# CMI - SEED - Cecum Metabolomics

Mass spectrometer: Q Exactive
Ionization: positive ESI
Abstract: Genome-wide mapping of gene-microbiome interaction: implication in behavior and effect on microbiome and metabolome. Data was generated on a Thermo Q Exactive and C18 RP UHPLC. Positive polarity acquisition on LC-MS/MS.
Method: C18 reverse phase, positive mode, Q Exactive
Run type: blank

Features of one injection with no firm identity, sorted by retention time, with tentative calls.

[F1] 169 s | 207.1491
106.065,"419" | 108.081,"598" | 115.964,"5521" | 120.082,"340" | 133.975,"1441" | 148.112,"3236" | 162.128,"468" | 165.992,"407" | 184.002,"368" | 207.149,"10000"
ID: Tentative composition C12H19N2O+.

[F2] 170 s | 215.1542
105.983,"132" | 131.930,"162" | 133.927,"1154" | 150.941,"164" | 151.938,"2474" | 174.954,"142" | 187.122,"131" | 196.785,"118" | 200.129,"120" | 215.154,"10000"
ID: Reads as inorganic or metal-containing ion. This scan alone may not settle the call.

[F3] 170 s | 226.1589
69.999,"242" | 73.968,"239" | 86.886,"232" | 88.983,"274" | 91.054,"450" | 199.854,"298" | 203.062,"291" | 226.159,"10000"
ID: Tentative composition C16H20N+.

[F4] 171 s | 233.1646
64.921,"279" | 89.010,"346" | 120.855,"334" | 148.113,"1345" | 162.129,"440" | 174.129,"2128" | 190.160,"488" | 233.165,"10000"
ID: The ion is C14H21N2O+. This scan alone may not settle the call.

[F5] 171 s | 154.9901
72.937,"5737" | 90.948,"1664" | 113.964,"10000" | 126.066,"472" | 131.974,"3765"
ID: Reads as inorganic or metal-containing ion.

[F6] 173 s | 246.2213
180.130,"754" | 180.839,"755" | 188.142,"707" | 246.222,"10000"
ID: Tentative composition C17H28N+.

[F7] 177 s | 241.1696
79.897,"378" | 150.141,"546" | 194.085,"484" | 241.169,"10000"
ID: Ion C16H21N2+, likely [M+H]+ of C16H20N2; structure open.

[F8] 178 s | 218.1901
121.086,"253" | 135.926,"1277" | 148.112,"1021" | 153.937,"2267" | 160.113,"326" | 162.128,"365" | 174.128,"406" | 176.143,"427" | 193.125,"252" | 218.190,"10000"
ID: Tentative composition C15H24N+.

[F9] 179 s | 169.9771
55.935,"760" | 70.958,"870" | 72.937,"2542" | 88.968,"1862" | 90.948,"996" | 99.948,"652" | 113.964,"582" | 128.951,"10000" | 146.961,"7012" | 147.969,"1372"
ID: Reads as inorganic or metal-containing ion.

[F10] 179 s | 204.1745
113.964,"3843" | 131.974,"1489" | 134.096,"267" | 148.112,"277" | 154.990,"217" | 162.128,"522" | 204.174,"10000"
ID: Tentative composition C14H22N+. The call may need more than this one scan.

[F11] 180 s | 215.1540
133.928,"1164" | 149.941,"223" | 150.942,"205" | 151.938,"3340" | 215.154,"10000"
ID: Reads as inorganic or metal-containing ion.

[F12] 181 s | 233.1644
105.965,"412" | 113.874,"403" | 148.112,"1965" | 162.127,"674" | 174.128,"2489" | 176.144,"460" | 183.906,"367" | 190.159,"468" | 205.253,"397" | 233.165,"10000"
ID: Ion C14H21N2O+, likely [M+H]+ of C14H20N2O; structure open.
Assigned peaks: 148.112: C10H14N+ (loss of C4H7NO); 162.127: C11H16N+ (loss of C3H5NO); 174.128: C12H16N+ (loss of C2H5NO); 176.144: C12H18N+ (loss of C2H3NO); 190.159: C13H20N+ (loss of HNCO); 233.165: C14H21N2O+ (precursor)

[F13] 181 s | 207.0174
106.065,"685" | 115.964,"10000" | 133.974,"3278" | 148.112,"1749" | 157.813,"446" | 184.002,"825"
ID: Reads as inorganic or metal-containing ion.

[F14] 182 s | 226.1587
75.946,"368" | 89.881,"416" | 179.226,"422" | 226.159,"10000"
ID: Tentative composition C16H20N+. This scan alone may not settle the call.

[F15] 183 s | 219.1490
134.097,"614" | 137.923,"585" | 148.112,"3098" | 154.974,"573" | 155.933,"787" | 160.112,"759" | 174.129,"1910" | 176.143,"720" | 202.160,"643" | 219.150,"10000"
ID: Ion C13H19N2O+, likely [M+H]+ of C13H18N2O; structure open.
Assigned peaks: 134.097: C9H12N+ (loss of C4H7NO); 148.112: C10H14N+ (loss of C3H5NO); 160.112: C11H14N+ (loss of C2H5NO); 176.143: C12H18N+ (loss of HNCO); 219.150: C13H19N2O+ (precursor)

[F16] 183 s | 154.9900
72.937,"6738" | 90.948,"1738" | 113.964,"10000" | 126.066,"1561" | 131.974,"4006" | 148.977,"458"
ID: Reads as inorganic or metal-containing ion.

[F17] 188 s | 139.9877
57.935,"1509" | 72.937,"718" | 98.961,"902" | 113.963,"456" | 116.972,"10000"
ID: Reads as inorganic or metal-containing ion.

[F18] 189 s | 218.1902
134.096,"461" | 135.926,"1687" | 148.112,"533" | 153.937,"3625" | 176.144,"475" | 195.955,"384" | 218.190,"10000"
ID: Tentative composition C15H24N+. This scan alone may not settle the call.

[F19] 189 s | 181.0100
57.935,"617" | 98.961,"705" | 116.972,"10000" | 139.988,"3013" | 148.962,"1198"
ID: Reads as inorganic or metal-containing ion.

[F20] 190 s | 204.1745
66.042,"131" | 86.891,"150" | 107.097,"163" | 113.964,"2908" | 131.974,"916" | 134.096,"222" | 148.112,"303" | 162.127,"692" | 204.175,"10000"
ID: Tentative composition C14H22N+. The call may need more than this one scan.

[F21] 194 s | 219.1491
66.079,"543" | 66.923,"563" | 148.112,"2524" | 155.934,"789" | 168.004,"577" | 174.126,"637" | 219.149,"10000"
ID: The ion is C13H19N2O+. This scan alone may not settle the call.

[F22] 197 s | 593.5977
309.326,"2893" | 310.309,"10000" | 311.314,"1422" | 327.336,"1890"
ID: [M+H]+ of C38H76N2O2; a weak lead is CCCCCCCCCCCCCCCCCC(=O)NCCNC(=O)CCCCCCCCCCCCCCCCC or something close to it. Likely class: Fatty Acyls.
Structure candidates for C38H76N2O2 [M+H]+, most likely first: CCCCCCCCCCCCCCCCCC(=O)NCCNC(=O)CCCCCCCCCCCCCCCCC (0.44); other (0.56)
Assigned peaks: 309.326: C20H41N2+; 310.309: C20H40NO+; 327.336: C20H43N2O+

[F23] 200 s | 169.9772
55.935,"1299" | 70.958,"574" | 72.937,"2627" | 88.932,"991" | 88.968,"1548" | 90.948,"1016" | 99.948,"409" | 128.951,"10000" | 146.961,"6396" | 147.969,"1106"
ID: Reads as inorganic or metal-containing ion.

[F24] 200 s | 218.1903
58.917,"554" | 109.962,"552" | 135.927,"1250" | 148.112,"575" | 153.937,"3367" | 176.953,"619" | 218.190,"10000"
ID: Tentative composition C15H24N+. This scan alone may not settle the call.

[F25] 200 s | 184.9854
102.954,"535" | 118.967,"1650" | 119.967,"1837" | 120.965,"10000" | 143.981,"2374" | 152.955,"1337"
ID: Reads as inorganic or metal-containing ion.

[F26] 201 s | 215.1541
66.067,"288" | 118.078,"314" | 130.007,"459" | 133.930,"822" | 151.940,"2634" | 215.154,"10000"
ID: Tentative composition C14H19N2+.

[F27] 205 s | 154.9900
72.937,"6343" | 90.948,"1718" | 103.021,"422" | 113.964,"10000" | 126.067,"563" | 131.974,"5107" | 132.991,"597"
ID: Reads as inorganic or metal-containing ion.

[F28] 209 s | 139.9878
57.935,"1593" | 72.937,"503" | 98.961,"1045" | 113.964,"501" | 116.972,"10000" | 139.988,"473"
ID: Reads as inorganic or metal-containing ion.

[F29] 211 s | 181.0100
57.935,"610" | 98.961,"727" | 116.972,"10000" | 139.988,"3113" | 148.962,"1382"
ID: Reads as inorganic or metal-containing ion.

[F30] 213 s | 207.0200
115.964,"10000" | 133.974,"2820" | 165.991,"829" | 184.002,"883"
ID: Reads as inorganic or metal-containing ion. This scan alone may not settle the call.
